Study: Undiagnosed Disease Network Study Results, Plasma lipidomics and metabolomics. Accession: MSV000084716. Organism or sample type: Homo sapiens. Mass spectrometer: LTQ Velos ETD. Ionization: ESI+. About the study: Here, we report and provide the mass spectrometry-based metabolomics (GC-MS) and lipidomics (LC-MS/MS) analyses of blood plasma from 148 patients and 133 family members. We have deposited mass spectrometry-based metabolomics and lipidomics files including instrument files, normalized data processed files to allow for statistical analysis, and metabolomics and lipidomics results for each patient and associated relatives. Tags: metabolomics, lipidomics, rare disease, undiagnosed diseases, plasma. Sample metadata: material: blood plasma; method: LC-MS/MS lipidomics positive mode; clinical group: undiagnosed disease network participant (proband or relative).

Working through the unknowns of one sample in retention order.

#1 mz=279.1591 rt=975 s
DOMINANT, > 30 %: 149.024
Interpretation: Likely formula C16H22O4 ([M+H]+, ion C16H23O4+). (p = 0.78).
Candidates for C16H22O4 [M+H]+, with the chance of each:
- Dibutyl phthalate, CCCCOC(=O)c1ccccc1C(=O)OCCCC (0.27)
- Diisobutyl phthalate, CC(C)COC(=O)c1ccccc1C(=O)OCC(C)C (0.07)
- Octyl hydrogen phthalate, CCCCCCCCOC(=O)c1ccccc1C(=O)O (0.06)
- other (0.60)
Peak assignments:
- 149.024: C8H5O3+ loss of C8H18O

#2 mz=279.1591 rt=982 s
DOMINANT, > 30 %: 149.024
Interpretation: Likely formula C16H22O4 ([M+H]+, ion C16H23O4+). Class: Benzene and substituted derivatives. (p = 0.83).
Candidates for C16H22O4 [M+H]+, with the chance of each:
- Dibutyl phthalate, CCCCOC(=O)c1ccccc1C(=O)OCCCC (0.31)
- Diisobutyl phthalate, CC(C)COC(=O)c1ccccc1C(=O)OCC(C)C (0.08)
- Octyl hydrogen phthalate, CCCCCCCCOC(=O)c1ccccc1C(=O)O (0.06)
- MEHP, CCCCC(CC)COC(=O)c1ccccc1C(=O)O (0.05)
- other (0.50)
Peak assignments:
- 149.024: C8H5O3+ loss of C8H18O

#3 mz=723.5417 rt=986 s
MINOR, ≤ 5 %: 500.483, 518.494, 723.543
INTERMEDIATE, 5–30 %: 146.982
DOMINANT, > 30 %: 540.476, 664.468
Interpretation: A weak lead: SM 34:2;O2, C39H77N2O6P, [M+Na]+. (p = 0.55).
Peak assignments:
- 146.982: C2H5NaO4P+
- 664.468: C36H68NNaO6P+ loss of C3H9N
- 723.543: C39H77N2NaO6P+ (precursor)

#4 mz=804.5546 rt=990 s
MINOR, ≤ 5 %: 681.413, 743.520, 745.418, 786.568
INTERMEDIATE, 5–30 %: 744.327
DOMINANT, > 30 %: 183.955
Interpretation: Best ion formula, uncertain: C46H79NO8P+. A better scan would help confirm this. (p = 0.82)

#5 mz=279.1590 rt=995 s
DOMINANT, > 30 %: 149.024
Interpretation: Likely formula C16H22O4 ([M+H]+, ion C16H23O4+). Class: Benzene and substituted derivatives. (p = 0.81).
Candidates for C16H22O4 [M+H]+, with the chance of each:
- Dibutyl phthalate, CCCCOC(=O)c1ccccc1C(=O)OCCCC (0.27)
- Diisobutyl phthalate, CC(C)COC(=O)c1ccccc1C(=O)OCC(C)C (0.06)
- Octyl hydrogen phthalate, CCCCCCCCOC(=O)c1ccccc1C(=O)O (0.05)
- other (0.62)
Peak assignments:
- 149.024: C8H5O3+ loss of C8H18O

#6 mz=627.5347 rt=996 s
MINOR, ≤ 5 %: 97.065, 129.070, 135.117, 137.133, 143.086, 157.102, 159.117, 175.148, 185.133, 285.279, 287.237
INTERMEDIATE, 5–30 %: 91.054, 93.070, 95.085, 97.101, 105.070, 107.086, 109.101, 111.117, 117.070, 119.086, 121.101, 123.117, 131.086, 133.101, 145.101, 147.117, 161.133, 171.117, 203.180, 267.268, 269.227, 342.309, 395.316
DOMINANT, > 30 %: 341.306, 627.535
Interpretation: Best ion formula, uncertain: C41H71O4+.
Peak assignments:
- 91.054: C7H7+
- 93.070: C7H9+
- 95.085: C7H11+
- 97.101: C7H13+
- 105.070: C8H9+
- 107.086: C8H11+
- 109.101: C8H13+
- 111.117: C8H15+
- 117.070: C9H9+
- 119.086: C9H11+
- 121.101: C9H13+
- 123.117: C9H15+
- 131.086: C10H11+
- 133.101: C10H13+
- 135.117: C10H15+
- 137.133: C10H17+
- 145.101: C11H13+
- 147.117: C11H15+
- 157.102: C12H13+
- 161.133: C12H17+
- 171.117: C13H15+
- 175.148: C13H19+
- 203.180: C15H23+
- 267.268: C18H35O+
- 269.227: C20H29+
- 341.306: C21H41O3+
- 395.316: C24H43O4+
- 627.535: C41H71O4+ (precursor)

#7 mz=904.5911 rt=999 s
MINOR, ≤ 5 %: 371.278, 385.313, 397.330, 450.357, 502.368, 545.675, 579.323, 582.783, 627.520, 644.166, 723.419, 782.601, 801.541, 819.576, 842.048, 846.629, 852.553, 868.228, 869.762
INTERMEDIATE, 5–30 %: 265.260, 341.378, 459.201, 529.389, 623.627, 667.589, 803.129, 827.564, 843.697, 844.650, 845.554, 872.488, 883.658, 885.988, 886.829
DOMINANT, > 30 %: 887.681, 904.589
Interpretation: Best ion formula, uncertain: C47H87NO13P+. Much of the strong signal is not assigned to this ion.

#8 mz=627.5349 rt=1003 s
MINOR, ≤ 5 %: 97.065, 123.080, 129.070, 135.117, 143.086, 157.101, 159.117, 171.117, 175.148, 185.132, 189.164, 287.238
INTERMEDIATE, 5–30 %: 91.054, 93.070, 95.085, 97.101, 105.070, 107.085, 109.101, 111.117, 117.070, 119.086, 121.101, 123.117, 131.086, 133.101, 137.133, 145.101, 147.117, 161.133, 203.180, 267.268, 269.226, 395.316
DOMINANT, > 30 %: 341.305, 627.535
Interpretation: Best ion formula, uncertain: C41H71O4+.
Peak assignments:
- 91.054: C7H7+
- 93.070: C7H9+
- 95.085: C7H11+
- 97.101: C7H13+
- 105.070: C8H9+
- 107.085: C8H11+
- 109.101: C8H13+
- 111.117: C8H15+
- 117.070: C9H9+
- 119.086: C9H11+
- 121.101: C9H13+
- 123.117: C9H15+
- 131.086: C10H11+
- 133.101: C10H13+
- 135.117: C10H15+
- 137.133: C10H17+
- 145.101: C11H13+
- 147.117: C11H15+
- 157.101: C12H13+
- 161.133: C12H17+
- 171.117: C13H15+
- 175.148: C13H19+
- 203.180: C15H23+
- 267.268: C18H35O+
- 269.226: C20H29+
- 341.305: C21H41O3+
- 395.316: C24H43O4+
- 627.535: C41H71O4+ (precursor)

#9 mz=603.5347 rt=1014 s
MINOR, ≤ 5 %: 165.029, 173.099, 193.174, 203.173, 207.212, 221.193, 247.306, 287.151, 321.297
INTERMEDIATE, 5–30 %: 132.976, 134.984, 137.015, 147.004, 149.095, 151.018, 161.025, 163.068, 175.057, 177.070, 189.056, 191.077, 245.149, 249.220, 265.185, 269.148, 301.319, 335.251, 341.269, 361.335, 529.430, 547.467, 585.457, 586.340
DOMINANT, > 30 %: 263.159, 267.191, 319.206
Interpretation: Best ion formula, uncertain: C39H71O4+. Much of the strong signal is not assigned to this ion.

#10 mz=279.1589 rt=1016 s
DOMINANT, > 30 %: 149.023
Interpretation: Likely formula C16H22O4 ([M+H]+, ion C16H23O4+). Class: Benzene and substituted derivatives. A better scan would help confirm this. (p = 0.74).
Candidates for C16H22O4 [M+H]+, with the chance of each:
- Dibutyl phthalate, CCCCOC(=O)c1ccccc1C(=O)OCCCC (0.25)
- Diisobutyl phthalate, CC(C)COC(=O)c1ccccc1C(=O)OCC(C)C (0.05)
- Octyl hydrogen phthalate, CCCCCCCCOC(=O)c1ccccc1C(=O)O (0.04)
- other (0.66)
Peak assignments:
- 149.023: C8H5O3+ loss of C8H18O

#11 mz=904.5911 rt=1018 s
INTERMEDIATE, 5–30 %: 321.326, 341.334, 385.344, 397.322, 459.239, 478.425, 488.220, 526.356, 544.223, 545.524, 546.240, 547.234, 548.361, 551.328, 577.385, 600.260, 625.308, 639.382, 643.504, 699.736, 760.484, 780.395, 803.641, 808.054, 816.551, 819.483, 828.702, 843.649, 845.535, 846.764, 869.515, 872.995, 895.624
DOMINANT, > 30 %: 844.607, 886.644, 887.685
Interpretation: Best ion formula, uncertain: C47H87NO13P+.

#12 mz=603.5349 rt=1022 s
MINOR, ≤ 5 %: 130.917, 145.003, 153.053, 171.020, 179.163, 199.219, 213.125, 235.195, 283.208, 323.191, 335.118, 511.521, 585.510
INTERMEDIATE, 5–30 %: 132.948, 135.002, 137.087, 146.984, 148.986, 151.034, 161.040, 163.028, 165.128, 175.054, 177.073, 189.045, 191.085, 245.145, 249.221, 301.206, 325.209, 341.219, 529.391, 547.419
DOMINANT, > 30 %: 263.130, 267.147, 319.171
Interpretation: Ion formula C39H71O4+; adduct and structure open. A better scan would help confirm this.

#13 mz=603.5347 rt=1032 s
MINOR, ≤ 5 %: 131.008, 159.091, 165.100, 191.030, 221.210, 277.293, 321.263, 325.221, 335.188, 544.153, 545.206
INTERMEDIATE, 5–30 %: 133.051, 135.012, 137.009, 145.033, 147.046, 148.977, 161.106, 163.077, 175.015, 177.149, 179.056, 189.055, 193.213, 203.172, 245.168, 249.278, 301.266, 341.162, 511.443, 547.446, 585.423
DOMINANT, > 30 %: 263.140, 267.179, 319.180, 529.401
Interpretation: Ion formula C39H71O4+; adduct and structure open. A better scan would help confirm this. Much of the strong signal is not assigned to this ion.

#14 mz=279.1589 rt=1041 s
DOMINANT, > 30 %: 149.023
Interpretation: Likely formula C16H22O4 ([M+H]+, ion C16H23O4+). Class: Benzene and substituted derivatives. (p = 0.84).
Candidates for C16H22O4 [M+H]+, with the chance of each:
- Dibutyl phthalate, CCCCOC(=O)c1ccccc1C(=O)OCCCC (0.27)
- Octyl hydrogen phthalate, CCCCCCCCOC(=O)c1ccccc1C(=O)O (0.05)
- Diisobutyl phthalate, CC(C)COC(=O)c1ccccc1C(=O)OCC(C)C (0.05)
- other (0.63)
Peak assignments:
- 149.023: C8H5O3+ loss of C8H18O

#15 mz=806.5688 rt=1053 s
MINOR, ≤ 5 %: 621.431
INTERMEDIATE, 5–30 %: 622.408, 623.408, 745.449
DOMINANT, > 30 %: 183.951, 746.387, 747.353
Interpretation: Best ion formula, uncertain: C46H81NO8P+. Much of the strong signal is not assigned to this ion.

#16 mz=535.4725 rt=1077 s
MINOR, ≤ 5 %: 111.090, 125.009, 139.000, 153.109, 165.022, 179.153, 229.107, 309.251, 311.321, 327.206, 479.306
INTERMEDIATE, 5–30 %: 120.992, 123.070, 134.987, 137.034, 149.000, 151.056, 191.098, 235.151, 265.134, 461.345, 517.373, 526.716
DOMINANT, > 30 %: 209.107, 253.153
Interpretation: Ion formula C34H63O4+; adduct and structure open. A better scan would help confirm this. Much of the strong signal is not assigned to this ion.
